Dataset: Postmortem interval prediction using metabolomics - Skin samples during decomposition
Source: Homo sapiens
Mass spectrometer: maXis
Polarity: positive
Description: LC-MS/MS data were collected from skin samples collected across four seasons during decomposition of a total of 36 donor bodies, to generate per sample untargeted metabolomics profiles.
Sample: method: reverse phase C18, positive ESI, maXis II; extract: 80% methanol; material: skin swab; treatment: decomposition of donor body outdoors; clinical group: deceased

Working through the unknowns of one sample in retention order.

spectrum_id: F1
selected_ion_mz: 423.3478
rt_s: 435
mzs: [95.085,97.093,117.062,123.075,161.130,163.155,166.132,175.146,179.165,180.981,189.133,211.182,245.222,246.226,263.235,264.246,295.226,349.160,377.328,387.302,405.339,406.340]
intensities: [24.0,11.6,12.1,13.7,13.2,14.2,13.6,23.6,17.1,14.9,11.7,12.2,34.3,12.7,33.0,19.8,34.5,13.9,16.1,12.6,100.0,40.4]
Ion formula probably C26H47O4+. A better scan would help confirm this. Much of the strong signal is not assigned to this ion.

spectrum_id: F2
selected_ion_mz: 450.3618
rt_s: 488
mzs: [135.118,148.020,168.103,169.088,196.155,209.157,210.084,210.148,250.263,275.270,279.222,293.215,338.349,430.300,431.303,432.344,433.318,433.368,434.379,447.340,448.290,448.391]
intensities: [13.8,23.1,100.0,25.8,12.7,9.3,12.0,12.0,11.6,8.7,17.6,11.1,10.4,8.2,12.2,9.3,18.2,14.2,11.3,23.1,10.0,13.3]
Ion formula probably C27H48NO4+. A better scan would help confirm this. Confidence 0.67.
Peaks:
- 432.344: C27H46NO3+
- 210.148: C12H20NO2+
- 169.088: C9H13O3+
- 168.103: C9H14NO2+
- 135.118: C10H15+

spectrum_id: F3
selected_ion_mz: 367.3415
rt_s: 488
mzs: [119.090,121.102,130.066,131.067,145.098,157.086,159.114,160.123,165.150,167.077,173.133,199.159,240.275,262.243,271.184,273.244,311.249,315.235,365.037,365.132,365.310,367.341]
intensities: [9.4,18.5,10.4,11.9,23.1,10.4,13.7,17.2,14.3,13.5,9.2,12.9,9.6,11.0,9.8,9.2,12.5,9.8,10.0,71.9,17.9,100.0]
By mass alone: 121.102 C9H13+. No confident formula. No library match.

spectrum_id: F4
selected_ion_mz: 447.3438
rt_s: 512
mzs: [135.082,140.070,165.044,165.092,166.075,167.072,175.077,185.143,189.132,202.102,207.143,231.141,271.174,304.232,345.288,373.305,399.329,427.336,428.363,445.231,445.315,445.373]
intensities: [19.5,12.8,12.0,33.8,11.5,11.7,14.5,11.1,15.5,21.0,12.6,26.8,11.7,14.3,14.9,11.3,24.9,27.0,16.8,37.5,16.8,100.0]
Losses from the precursor: HF to 427.336. No confident formula. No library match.

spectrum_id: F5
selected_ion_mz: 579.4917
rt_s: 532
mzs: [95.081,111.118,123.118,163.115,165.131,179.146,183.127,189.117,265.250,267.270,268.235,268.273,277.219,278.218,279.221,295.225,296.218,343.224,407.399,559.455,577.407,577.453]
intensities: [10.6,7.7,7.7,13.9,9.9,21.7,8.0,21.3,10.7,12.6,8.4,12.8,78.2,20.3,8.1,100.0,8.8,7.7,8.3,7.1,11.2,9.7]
By mass alone: 123.118 C9H15+, 111.118 C8H15+. No confident formula. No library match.

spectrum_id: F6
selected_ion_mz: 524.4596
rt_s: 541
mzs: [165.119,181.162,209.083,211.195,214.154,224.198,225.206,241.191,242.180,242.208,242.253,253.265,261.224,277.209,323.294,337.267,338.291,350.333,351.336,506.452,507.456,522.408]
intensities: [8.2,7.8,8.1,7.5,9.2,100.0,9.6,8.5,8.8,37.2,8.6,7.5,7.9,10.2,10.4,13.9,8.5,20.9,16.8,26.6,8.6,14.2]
Ion formula probably C32H62NO4+. A better scan would help confirm this. Much of the strong signal is not assigned to this ion.

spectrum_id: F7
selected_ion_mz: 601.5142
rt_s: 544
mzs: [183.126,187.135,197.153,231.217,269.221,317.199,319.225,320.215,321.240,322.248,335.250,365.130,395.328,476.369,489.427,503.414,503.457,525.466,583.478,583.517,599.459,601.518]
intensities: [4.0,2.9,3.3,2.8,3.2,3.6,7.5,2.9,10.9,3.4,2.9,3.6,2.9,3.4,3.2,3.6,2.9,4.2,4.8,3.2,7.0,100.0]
No confident formula. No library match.

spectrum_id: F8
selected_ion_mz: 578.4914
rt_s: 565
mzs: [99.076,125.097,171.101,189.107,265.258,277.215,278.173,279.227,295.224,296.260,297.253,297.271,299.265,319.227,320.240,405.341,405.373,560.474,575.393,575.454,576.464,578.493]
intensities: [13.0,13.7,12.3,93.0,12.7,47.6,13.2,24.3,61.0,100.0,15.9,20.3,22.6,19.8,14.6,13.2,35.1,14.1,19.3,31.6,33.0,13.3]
No confident formula. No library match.

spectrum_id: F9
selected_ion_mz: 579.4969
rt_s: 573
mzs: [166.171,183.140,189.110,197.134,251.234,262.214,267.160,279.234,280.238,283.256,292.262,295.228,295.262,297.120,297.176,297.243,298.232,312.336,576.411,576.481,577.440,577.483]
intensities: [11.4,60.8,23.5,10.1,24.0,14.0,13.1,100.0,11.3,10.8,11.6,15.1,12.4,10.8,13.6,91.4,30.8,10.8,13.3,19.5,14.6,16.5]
Ion formula probably C36H67O5+. Confidence 0.63.
Peaks:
- 297.243: C18H33O3+
- 295.262: C19H35O2+
- 295.228: C18H31O3+
- 279.234: C18H31O2+
- 267.160: C15H23O4+
- 197.134: C15H17+
- 183.140: C11H19O2+
